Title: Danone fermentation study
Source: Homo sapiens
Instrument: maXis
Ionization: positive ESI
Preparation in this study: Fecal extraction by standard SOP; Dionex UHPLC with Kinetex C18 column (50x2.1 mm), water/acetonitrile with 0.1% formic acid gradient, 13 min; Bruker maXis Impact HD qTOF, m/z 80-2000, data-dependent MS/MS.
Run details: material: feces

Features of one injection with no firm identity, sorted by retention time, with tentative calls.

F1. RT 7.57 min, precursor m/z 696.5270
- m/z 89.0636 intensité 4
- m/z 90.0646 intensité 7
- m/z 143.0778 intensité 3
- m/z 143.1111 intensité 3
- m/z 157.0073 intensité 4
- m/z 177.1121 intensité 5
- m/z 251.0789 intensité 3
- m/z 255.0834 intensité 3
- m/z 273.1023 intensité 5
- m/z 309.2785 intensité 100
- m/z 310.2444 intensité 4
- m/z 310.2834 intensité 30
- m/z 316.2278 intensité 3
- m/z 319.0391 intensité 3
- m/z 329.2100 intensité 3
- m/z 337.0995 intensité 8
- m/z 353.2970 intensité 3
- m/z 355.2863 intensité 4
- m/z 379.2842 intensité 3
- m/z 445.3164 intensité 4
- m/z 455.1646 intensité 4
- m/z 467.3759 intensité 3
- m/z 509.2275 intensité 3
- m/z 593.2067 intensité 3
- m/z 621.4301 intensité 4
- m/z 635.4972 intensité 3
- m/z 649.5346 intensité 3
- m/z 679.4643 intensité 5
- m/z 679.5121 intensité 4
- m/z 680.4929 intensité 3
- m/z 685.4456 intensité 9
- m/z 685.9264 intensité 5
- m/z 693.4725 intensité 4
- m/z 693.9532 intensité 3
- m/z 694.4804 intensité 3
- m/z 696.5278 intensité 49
Ion formula probably C36H74NO11+.
Chance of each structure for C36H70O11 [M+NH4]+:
- 32% CCCCCCCCC=CCCCCCCCC(=O)OCCOCCOCCOCCOCCOCCOCCOCCOCCO
- 68% something else
Fragment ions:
- m/z 696.5278 C36H74NO11+ precursor
- m/z 309.2785 C20H37O2+
- m/z 177.1121 C8H17O4+

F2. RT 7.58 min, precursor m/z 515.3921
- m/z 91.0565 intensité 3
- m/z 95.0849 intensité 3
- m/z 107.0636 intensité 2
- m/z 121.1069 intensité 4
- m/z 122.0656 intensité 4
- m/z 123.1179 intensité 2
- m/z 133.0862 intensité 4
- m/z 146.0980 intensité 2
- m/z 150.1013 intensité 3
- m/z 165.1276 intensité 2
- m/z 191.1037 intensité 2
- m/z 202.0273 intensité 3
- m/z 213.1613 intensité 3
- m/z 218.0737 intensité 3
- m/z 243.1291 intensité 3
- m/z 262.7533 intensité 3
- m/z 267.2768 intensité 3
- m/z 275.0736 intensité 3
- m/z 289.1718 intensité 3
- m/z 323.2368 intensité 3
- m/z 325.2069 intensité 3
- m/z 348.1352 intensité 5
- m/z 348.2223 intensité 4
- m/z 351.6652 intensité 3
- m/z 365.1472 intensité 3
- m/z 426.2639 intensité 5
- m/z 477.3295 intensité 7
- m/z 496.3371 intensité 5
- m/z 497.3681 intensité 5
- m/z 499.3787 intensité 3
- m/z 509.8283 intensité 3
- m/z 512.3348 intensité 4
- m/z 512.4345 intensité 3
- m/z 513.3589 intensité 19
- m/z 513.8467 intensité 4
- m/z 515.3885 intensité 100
Fragments with one fitting formula: 165.1276 C11H17O+, 133.0862 C6H13O3+, 95.0849 C7H11+. No formula scored well. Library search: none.

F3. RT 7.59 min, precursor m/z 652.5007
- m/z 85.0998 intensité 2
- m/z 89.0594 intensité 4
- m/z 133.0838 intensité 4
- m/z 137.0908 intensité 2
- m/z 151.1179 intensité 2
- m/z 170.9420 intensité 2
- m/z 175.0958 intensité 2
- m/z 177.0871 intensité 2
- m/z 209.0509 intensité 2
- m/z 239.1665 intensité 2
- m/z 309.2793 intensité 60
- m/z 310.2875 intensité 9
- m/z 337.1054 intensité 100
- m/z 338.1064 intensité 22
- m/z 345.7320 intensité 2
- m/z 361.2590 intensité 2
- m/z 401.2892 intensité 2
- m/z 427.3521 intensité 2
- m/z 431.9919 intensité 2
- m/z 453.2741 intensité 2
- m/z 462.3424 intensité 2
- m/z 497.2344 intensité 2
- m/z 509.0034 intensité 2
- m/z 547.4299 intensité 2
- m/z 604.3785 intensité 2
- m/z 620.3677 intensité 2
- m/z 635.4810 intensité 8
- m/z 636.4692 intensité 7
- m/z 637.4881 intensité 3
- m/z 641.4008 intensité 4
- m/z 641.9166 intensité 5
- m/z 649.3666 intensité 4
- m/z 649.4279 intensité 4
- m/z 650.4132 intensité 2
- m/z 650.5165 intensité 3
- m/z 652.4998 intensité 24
The ion is C34H70NO10+.

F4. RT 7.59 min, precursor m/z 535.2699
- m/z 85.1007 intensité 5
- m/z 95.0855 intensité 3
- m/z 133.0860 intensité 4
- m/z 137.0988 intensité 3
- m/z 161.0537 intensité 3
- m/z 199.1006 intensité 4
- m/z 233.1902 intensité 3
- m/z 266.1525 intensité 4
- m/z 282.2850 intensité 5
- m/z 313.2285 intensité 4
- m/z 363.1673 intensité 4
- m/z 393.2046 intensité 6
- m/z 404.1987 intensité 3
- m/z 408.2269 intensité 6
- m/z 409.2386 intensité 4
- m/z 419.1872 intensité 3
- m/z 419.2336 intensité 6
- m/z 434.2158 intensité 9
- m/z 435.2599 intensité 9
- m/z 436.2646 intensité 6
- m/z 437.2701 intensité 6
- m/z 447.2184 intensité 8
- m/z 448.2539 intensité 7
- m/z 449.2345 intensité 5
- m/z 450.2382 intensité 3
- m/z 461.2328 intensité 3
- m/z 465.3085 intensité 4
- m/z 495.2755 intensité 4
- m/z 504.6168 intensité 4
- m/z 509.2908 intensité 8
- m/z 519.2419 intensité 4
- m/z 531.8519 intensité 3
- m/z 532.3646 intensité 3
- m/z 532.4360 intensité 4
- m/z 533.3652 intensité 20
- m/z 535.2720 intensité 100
Fragments with one fitting formula: 133.0860 C6H13O3+, 95.0855 C7H11+, 85.1007 C6H13+. No formula scored well. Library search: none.

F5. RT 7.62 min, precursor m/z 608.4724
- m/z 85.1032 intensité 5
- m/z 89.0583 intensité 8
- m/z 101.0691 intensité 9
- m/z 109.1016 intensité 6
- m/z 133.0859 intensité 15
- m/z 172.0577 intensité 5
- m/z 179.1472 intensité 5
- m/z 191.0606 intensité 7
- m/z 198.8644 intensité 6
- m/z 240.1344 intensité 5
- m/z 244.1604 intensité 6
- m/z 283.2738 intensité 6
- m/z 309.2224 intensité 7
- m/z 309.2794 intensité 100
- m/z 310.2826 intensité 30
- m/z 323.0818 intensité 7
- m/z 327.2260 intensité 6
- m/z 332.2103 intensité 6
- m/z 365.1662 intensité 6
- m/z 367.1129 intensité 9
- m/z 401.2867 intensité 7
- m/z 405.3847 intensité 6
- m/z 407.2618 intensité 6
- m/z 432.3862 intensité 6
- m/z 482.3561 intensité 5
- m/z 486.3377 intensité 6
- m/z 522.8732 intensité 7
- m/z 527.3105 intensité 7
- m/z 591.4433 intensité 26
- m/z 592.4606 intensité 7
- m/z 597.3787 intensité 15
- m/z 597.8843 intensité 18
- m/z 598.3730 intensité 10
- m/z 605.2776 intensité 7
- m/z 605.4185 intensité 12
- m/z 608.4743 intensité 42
Likely formula C32H62O9 ([M+NH4]+, ion C32H66NO9+). A better scan would help confirm this.
Chance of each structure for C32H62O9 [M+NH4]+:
- 16% CCCCCCCCC=CCCCCCCCC(=O)OCCOCCOCCOCCOCCOCCOCCO (in silico)
- 84% something else
Fragment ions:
- m/z 608.4743 C32H66NO9+ precursor
- m/z 591.4433 C32H63O9+ loss of NH3
- m/z 407.2618 C20H39O8+
- m/z 309.2794 C20H37O2+
- m/z 309.2224 C22H29O+
- m/z 109.1016 C8H13+

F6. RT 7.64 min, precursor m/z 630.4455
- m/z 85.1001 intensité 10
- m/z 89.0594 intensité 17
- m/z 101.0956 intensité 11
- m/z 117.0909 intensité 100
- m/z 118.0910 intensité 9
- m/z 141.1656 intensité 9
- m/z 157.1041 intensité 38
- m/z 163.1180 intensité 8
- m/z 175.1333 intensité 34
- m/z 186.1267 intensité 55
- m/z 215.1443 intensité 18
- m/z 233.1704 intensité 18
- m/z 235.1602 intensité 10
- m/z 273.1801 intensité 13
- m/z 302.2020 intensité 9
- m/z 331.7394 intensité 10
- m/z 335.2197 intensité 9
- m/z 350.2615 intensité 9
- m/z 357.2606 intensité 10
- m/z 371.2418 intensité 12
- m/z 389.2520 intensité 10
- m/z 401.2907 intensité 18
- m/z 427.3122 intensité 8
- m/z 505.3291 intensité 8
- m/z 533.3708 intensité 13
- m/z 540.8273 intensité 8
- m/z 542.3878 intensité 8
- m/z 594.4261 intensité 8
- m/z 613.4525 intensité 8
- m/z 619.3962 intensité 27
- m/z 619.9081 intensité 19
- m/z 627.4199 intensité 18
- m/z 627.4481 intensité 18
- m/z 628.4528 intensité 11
Fragments with one fitting formula: 89.0594 C4H9O2+, 85.1001 C6H13+. No formula scored well. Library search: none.

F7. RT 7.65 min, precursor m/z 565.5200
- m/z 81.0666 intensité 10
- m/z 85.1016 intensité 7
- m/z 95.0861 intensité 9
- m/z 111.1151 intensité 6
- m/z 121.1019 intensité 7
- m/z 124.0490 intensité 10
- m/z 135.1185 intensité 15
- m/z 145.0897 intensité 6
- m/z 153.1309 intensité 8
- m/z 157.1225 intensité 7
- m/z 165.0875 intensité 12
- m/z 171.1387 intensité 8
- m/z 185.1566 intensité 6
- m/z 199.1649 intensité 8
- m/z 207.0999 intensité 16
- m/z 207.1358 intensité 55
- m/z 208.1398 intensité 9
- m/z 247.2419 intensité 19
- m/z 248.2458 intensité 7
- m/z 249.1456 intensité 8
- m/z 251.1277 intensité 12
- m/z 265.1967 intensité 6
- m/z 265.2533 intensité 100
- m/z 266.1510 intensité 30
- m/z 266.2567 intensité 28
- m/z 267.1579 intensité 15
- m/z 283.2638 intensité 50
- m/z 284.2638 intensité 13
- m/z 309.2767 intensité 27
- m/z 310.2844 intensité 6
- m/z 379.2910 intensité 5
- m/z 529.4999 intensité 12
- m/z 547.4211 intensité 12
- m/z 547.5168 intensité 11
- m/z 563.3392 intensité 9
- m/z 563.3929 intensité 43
The ion is C36H69O4+.

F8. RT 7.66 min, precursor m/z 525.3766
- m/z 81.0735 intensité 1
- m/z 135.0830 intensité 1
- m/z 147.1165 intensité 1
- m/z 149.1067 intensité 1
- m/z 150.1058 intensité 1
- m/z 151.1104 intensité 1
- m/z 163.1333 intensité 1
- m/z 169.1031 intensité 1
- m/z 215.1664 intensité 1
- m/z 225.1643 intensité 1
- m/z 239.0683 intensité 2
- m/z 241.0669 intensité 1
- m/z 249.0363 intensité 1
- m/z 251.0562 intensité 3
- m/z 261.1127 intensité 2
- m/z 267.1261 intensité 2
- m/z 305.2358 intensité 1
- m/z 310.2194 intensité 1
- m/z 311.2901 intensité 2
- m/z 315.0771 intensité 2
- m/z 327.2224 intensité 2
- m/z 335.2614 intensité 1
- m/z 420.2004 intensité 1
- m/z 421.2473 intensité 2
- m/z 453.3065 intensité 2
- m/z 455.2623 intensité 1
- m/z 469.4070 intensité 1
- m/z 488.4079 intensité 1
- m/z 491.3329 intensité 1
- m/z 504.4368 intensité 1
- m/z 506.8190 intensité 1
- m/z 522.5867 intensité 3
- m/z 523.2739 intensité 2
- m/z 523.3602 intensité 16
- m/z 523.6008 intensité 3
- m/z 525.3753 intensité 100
The ion is C28H54NaO7+. A better scan would help confirm this.

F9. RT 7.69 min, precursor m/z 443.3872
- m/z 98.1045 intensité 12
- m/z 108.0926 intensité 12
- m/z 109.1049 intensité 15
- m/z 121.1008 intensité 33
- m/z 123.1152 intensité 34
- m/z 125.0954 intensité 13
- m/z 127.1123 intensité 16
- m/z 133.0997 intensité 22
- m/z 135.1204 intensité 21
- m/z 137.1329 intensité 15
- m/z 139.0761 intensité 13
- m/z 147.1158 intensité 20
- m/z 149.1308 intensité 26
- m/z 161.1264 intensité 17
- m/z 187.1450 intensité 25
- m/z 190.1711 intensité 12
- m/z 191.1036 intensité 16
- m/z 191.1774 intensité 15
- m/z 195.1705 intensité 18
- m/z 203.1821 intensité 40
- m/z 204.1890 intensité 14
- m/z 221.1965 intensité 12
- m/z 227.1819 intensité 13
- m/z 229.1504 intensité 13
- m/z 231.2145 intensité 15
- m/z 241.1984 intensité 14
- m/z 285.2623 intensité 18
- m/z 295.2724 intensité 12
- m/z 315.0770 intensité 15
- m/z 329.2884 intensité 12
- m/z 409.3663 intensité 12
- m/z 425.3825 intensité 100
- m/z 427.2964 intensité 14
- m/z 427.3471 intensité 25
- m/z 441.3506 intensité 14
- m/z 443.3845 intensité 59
Fragments with one fitting formula: 147.1158 C11H15+, 139.0761 C8H11O2+, 137.1329 C10H17+, 127.1123 C8H15O+, 121.1008 C9H13+. No formula scored well. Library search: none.

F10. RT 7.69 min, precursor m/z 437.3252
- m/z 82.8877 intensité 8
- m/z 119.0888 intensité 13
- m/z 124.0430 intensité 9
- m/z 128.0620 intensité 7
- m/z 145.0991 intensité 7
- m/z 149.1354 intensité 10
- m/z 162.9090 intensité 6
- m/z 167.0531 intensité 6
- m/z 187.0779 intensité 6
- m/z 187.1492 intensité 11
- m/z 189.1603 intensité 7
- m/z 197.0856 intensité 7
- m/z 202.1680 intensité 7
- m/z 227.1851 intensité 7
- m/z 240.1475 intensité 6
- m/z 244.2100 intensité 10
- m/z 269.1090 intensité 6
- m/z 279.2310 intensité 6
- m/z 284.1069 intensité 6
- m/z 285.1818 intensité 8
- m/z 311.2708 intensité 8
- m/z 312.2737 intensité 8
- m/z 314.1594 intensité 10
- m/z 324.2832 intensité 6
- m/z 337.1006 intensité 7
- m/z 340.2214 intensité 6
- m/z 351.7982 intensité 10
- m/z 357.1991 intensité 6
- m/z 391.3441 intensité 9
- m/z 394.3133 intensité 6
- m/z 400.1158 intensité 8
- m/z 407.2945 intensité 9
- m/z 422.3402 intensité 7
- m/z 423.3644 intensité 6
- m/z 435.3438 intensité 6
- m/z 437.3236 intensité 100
Ion formula probably C26H45O5+. A better scan would help confirm this.

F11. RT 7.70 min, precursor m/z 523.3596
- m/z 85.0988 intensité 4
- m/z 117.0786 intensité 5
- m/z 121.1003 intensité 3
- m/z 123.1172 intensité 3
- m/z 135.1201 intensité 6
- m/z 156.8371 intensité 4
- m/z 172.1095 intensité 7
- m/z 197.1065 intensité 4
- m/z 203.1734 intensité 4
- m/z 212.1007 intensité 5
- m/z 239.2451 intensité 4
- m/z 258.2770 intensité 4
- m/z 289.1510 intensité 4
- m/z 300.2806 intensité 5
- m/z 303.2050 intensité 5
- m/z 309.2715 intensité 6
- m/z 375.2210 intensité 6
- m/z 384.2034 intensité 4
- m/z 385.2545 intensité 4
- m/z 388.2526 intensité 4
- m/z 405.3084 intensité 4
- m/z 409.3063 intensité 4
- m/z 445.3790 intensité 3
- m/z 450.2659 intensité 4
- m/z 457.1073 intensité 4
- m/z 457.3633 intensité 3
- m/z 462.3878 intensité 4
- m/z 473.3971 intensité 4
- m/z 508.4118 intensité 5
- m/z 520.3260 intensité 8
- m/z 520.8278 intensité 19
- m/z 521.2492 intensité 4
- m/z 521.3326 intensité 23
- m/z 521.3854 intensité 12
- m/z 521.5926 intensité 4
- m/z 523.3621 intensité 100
Ion formula probably C28H52NaO7+. A better scan would help confirm this.

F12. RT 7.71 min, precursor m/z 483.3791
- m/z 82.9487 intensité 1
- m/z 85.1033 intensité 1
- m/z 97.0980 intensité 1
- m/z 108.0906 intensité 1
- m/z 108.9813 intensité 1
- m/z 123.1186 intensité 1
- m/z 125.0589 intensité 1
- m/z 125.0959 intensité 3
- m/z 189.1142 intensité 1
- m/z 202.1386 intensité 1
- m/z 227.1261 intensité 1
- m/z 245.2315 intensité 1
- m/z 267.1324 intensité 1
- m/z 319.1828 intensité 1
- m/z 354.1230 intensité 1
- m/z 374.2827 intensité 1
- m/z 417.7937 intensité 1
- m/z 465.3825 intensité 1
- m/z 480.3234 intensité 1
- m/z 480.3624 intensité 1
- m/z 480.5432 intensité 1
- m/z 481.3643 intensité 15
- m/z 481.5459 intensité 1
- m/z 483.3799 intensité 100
Ion formula probably C30H52NaO3+. A better scan would help confirm this.

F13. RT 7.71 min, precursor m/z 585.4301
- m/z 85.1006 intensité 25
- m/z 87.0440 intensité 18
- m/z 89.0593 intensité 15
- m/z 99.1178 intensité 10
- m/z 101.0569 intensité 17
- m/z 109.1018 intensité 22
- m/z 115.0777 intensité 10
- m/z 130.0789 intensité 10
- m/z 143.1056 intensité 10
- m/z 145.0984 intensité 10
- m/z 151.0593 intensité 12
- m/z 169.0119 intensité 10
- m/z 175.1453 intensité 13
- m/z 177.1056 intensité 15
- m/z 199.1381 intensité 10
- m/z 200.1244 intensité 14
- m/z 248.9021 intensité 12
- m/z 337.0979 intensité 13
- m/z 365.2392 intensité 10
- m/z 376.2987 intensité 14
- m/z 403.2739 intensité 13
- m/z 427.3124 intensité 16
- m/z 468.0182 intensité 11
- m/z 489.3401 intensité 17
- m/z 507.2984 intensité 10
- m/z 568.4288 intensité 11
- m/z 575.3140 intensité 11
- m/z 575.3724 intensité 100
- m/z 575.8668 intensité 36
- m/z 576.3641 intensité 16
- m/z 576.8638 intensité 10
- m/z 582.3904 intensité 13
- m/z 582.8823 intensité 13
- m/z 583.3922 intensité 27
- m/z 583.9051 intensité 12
The ion is C40H57O3+. A better scan would help confirm this. Some main peaks are unassigned, so the spectrum may be mixed.

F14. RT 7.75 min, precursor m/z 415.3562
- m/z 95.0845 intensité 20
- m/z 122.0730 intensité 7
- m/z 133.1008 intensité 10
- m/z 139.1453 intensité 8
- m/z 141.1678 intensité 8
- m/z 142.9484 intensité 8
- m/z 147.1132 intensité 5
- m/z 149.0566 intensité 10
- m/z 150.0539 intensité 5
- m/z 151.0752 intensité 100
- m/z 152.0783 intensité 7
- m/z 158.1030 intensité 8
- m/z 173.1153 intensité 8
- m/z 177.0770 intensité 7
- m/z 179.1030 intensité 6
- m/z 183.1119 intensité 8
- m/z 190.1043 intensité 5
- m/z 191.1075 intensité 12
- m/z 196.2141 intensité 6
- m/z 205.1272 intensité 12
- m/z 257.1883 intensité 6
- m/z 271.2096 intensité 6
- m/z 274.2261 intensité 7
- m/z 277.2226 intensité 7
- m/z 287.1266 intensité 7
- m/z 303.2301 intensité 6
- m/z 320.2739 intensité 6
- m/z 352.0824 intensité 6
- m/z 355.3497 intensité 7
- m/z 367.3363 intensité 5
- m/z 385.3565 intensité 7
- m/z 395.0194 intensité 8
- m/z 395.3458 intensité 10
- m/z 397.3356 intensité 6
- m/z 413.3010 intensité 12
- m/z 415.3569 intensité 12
Ion formula probably C28H47O2+. Likely class: Prenol lipids.
Chance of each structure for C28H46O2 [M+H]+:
- 14% dehydro-gamma-tocopherol, Cc1c(O)cc2c(c1C)OC(C)(CCCC(C)CCCC(C)CCCC(C)C)C=C2
- 10% CC(=CCCC1(C)CCc2cc(O)c(C)c(C)c2O1)CCCC(C)CCCC(C)C
- 8% CC(C)=CCCC(C)CCCC(C)CCCC1(C)CCc2cc(O)c(C)c(C)c2O1
- 5% CC(=CCCC(C)CCCC1(C)CCc2cc(O)c(C)c(C)c2O1)CCCC(C)C
- 4% CC(C)=CCCC(C)CCCC(C)CCCC1(C)CCc2c(C)c(O)cc(C)c2O1
- 59% something else
Fragment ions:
- m/z 415.3569 C28H47O2+ precursor
- m/z 367.3363 C27H43+ loss of CH4O2
- m/z 303.2301 C20H31O2+
- m/z 257.1883 C18H25O+
- m/z 191.1075 C12H15O2+
- m/z 151.0752 C9H11O2+
- m/z 133.1008 C10H13+
- m/z 95.0845 C7H11+

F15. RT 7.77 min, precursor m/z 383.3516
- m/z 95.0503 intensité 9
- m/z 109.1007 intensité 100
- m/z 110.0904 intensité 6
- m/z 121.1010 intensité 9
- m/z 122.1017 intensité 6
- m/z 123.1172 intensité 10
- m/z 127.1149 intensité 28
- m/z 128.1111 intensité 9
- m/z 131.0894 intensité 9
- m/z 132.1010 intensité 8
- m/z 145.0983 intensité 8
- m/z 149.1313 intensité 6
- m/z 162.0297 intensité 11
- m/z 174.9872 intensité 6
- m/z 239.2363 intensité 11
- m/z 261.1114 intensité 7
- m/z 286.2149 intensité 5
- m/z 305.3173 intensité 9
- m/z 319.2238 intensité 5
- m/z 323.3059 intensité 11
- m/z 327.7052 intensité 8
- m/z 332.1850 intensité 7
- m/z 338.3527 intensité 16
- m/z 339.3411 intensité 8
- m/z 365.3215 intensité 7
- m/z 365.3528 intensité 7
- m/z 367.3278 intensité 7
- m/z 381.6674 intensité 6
Likely formula C24H46O3 ([M+H]+, ion C24H47O3+).
Fragment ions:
- m/z 239.2363 C16H31O+
- m/z 149.1313 C11H17+
- m/z 123.1172 C9H15+
- m/z 121.1010 C9H13+
- m/z 109.1007 C8H13+
